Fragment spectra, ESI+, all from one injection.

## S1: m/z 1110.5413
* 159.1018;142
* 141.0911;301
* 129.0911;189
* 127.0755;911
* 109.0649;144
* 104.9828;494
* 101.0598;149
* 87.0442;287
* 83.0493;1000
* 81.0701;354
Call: Low-mass fragments fit 159.1018 C8H15O3+, 141.0911 C8H13O2+, 129.0911 C7H13O2+, 127.0755 C7H11O2+, 109.0649 C7H9O+, 101.0598 C5H9O2+, 87.0442 C4H7O2+, 83.0493 C5H7O+, 81.0701 C6H9+. Formula: undetermined. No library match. RT 506 s.

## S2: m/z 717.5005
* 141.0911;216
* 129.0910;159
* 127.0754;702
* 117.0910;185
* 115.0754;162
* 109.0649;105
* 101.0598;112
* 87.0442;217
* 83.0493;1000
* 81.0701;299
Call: Low-mass fragments fit 141.0911 C8H13O2+, 129.0910 C7H13O2+, 127.0754 C7H11O2+, 117.0910 C6H13O2+, 115.0754 C6H11O2+, 109.0649 C7H9O+, 101.0598 C5H9O2+, 87.0442 C4H7O2+, 83.0493 C5H7O+, 81.0701 C6H9+. Formula: undetermined. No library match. RT 509 s.

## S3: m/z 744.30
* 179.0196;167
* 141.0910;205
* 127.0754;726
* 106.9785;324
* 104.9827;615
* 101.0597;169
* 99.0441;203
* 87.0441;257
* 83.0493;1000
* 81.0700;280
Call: Low-mass fragments fit 141.0910 C8H13O2+, 101.0597 C5H9O2+, 99.0441 C5H7O2+, 87.0441 C4H7O2+, 83.0493 C5H7O+, 81.0700 C6H9+. Formula: undetermined. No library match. RT 510 s.

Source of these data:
Source given for the study: environmental samples
Instrument: Q Exactive
Preparation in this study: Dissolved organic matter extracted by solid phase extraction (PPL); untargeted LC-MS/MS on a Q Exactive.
Setting: coral reef incubation experiment
Material: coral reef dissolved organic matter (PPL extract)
Extract: solid phase extraction PPL
Title: Coral reef DOM - REACTOME Hawaii 2017
